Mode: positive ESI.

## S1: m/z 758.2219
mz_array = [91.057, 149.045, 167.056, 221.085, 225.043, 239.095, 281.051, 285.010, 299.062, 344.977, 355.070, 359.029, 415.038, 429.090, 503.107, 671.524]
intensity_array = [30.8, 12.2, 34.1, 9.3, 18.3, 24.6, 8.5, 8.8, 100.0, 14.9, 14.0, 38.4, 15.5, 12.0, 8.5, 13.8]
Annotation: Likely siloxane background ion. (p = 0.95). It comes off at 638 s.

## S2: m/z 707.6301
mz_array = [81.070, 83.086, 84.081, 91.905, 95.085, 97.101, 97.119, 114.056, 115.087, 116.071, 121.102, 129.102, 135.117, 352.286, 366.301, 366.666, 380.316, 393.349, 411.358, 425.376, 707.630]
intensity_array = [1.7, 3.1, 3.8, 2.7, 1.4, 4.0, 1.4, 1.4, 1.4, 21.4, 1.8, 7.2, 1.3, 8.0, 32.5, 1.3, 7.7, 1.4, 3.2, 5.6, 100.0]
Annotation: Low-mass fragments fit 121.102 C9H13+, 116.071 C5H10NO2+, 97.101 C7H13+, 84.081 C5H10N+, 83.086 C6H11+. Formula candidates: C43H83N2O5+ 0.39. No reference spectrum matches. It comes off at 638 s.

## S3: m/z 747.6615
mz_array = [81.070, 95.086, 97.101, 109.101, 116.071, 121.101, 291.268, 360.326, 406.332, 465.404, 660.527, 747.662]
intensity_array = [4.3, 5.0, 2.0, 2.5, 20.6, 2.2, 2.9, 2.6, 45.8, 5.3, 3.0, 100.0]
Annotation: Low-mass fragments fit 116.071 C5H10NO2+, 109.101 C8H13+, 95.086 C7H11+, 81.070 C6H9+. Formula candidates: C46H87N2O5+ 0.32. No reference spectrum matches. It comes off at 645 s.

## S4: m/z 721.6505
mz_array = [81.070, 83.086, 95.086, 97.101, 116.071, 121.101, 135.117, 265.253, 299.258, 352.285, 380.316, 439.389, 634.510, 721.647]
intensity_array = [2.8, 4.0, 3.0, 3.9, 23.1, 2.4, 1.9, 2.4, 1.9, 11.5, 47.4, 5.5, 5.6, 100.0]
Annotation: Low-mass fragments fit 116.071 C5H10NO2+, 97.101 C7H13+, 95.086 C7H11+, 83.086 C6H11+, 81.070 C6H9+. No confident formula. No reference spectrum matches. It comes off at 648 s.

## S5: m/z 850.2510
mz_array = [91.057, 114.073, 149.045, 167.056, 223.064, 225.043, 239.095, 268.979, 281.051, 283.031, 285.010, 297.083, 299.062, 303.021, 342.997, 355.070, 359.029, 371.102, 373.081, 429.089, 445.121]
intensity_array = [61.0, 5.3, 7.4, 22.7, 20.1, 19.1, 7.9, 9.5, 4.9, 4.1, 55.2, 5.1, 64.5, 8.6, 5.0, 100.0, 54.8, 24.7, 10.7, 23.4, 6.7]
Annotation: Likely siloxane background ion. (p = 0.95). It comes off at 649 s.

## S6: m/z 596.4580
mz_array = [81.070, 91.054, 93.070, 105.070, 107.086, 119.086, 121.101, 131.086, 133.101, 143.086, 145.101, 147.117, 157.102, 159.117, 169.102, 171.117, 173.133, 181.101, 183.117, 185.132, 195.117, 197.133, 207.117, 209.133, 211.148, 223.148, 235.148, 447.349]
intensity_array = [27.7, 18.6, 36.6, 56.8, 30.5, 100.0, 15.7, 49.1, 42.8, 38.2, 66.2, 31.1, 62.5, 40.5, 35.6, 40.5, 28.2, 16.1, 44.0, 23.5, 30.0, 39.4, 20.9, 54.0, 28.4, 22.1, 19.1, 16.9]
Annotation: Low-mass fragments fit 157.102 C12H13+, 145.101 C11H13+, 131.086 C10H11+, 119.086 C9H11+, 105.070 C8H9+. Formula candidates: C40H58N3O+ 0.14. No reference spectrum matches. It comes off at 653 s.

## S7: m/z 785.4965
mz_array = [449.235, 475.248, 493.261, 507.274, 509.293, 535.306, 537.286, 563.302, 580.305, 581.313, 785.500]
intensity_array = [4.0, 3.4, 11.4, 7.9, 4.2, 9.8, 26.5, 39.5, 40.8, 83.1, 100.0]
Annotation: C50H65N4O4+; most likely C50H64N4O4 as [M+H]+. No structure assigned. Class: Tetrapyrroles and derivatives. (p = 0.75). It comes off at 654 s.
Possible structures for C50H64N4O4 [M+H]+ (probability): CCCC1=C(C)c2cc3nc(cc4[nH]c(c5c6[nH]c(cc1n2)c(CC)c6C(O)=C5)C(CCC(=O)OCC=C(C)CCC=C(C)CCC=C(C)C)C4C)C(C)=C3C(C)O: 0.26 | CCC1=C(C)c2cc3[nH]c(c(C)c4nc(c5c6[nH]c(cc1n2)c(CC)c6C(=O)C5)C(CCC(=O)OCC=C(C)CCC=C(C)CCC=C(C)C)C4C)c(C)c3C(C)O: 0.24 | CC(C)=CCCC(C)=CCCC(C)=CCOC(=O)CCC1c2nc(cc3[nH]c(cc4nc(cc5[nH]c6c2CC(=O)c6c5C)C(CC(C)C)=C4C)c(C(C)O)c3C)C1C: 0.07 | something else: 0.43

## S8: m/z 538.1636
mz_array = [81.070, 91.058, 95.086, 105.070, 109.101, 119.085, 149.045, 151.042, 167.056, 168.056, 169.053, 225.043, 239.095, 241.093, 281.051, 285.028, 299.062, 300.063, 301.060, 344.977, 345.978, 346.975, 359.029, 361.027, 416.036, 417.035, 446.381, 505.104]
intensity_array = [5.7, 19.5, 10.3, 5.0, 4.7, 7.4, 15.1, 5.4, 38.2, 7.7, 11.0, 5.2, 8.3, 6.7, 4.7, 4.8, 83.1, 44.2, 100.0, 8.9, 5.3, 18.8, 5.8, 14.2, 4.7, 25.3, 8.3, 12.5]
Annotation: Low-mass fragments fit 168.056 C10H6N3+, 119.085 C9H11+, 95.086 C7H11+, 81.070 C6H9+. No confident formula. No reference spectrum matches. It comes off at 654 s.

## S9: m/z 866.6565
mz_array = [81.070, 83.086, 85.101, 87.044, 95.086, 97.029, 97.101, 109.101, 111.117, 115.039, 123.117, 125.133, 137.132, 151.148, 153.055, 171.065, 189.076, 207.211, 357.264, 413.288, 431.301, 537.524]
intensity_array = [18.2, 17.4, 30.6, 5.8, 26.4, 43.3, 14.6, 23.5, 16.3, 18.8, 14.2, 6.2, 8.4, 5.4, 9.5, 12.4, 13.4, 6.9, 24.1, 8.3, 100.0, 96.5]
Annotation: Low-mass fragments fit 115.039 C5H7O3+, 109.101 C8H13+, 97.029 C5H5O2+, 95.086 C7H11+, 85.101 C6H13+. No confident formula. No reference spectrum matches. It comes off at 655 s.

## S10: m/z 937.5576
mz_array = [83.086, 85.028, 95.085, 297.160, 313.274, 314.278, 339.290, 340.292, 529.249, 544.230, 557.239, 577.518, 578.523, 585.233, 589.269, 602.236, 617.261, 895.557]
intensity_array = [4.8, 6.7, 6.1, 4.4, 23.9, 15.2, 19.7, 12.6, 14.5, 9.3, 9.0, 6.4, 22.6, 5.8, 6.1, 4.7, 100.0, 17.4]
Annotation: Low-mass fragments fit 95.085 C7H11+, 85.028 C4H5O2+. No confident formula. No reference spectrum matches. It comes off at 657 s.

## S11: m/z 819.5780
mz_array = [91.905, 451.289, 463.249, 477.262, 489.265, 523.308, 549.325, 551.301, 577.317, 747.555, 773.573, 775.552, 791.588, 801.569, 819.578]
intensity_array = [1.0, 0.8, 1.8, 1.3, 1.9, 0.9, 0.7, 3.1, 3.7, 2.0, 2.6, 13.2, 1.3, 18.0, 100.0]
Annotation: Precursor loses H2O to 801.569, CH2O2 to 773.573. No confident formula. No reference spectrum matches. It comes off at 657 s.

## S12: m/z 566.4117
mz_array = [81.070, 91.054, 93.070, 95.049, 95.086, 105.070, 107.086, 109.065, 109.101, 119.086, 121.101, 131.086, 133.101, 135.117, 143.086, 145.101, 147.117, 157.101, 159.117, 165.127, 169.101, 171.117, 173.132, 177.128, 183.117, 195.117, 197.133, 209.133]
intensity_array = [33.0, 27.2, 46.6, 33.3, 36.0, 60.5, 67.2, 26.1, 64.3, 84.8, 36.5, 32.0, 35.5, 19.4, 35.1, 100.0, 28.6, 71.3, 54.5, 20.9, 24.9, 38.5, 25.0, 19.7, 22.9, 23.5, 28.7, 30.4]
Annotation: Low-mass fragments fit 157.101 C12H13+, 145.101 C11H13+, 119.086 C9H11+, 109.101 C8H13+, 107.086 C8H11+. Formula candidates: C38H52N3O+ 0.10. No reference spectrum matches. It comes off at 660 s.

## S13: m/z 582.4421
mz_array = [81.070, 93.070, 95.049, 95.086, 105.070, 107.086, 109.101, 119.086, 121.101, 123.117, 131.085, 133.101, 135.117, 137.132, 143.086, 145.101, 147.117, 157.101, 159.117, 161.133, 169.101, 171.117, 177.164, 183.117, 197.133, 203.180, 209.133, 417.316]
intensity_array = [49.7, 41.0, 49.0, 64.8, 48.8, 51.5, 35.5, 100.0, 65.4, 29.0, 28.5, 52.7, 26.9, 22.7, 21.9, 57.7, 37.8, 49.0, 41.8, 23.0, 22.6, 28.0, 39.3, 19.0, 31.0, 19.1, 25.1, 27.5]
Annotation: Low-mass fragments fit 145.101 C11H13+, 133.101 C10H13+, 121.101 C9H13+, 119.086 C9H11+, 95.086 C7H11+. Formula candidates: C39H56N3O+ 0.15. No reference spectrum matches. It comes off at 661 s.

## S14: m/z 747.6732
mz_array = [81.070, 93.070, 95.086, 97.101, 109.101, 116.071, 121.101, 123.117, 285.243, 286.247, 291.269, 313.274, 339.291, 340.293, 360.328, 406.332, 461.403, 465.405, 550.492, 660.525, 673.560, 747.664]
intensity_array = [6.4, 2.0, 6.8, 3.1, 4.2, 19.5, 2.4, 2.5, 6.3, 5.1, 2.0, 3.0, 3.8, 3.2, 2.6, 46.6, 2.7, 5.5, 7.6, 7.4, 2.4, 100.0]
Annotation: Low-mass fragments fit 116.071 C5H10NO2+, 109.101 C8H13+, 97.101 C7H13+, 95.086 C7H11+, 81.070 C6H9+. No confident formula. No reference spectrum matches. It comes off at 661 s.

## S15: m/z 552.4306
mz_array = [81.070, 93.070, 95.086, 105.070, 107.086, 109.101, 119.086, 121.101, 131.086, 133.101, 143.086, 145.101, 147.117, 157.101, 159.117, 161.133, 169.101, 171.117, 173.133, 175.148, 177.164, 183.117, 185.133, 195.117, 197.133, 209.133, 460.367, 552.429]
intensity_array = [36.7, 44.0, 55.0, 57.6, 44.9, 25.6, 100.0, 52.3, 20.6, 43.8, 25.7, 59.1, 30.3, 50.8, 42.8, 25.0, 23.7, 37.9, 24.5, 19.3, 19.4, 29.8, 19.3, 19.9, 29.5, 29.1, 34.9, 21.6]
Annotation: Low-mass fragments fit 145.101 C11H13+, 121.101 C9H13+, 119.086 C9H11+, 105.070 C8H9+, 95.086 C7H11+. No confident formula. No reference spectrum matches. It comes off at 663 s.

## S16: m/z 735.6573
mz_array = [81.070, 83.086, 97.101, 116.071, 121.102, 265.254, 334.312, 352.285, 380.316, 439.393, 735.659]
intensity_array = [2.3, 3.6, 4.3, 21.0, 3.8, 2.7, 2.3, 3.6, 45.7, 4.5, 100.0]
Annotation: Low-mass fragments fit 121.102 C9H13+, 116.071 C5H10NO2+, 97.101 C7H13+, 83.086 C6H11+, 81.070 C6H9+. No confident formula. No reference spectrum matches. It comes off at 665 s.

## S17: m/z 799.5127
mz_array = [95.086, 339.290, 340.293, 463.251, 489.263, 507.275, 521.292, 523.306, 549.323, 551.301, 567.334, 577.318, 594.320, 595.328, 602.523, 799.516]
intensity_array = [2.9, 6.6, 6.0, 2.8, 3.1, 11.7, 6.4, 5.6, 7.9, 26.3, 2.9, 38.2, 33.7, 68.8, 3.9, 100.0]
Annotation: Best ion formula, uncertain: C51H67N4O4+. (p = 0.60). It comes off at 670 s.
Possible structures for C51H66N4O4 [M+H]+ (probability): CCCC1=C(C)c2cc3[nH]c(c(C)c4nc(c5c6[nH]c(cc1n2)c(CC)c6C(=O)C5)C(CCC(=O)OCC=C(C)CCC=C(C)CCC=C(C)C)C4C)c(C)c3C(C)O: 0.14 | CCC1=C2C=C3N=C(C=C4N=C(C=C5NC(=C6CC(O)=C1C6=N2)C(CCC(=O)OCC=C(C)CCC=C(C)CCC=C(C)C)C5C)C(C)=C4C(C)O)C(C)=C3CC(C)C: 0.09 | something else: 0.77

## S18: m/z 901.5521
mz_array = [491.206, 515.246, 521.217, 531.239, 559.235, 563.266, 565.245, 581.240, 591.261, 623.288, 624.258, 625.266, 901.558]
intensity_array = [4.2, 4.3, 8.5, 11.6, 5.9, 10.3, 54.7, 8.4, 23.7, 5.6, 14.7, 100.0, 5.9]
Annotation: C55H73N4O7+; most likely C55H72N4O7 as [M+H]+. No structure assigned. A better scan would help confirm this. (p = 0.78). It comes off at 672 s.
Possible structures for C55H72N4O7 [M+H]+ (probability): C=Cc1c(C)c2cc3nc(c4c5[nH]c(cc6nc(cc1[nH]2)C(C=O)=C6CC)c(C)c5C(=O)C4(O)C(=O)OC)C(CCC(=O)OCC=C(C)CCCC(C)CCCC(C)CCCC(C)C)C3C: 0.25 | something else: 0.75

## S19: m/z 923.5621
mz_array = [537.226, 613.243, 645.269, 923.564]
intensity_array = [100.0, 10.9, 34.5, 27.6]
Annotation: C56H76N4NaO6+; most likely C56H76N4O6 as [M+Na]+. No structure assigned. This ion alone may not settle the call. (p = 0.71). It comes off at 675 s.

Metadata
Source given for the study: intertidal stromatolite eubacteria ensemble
Acquired on: Q Exactive
Study design: Stromatolite samples from an intertidal pool were profiled by LC-MS/MS for natural products. Four subsamples (flags) were extracted, and one bulk extract was separated into C18 flash chromatography fractions.
Preparation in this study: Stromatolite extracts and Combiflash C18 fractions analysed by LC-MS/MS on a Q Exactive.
Flag: 10
Material: stromatolite
Setting: intertidal pool
Project: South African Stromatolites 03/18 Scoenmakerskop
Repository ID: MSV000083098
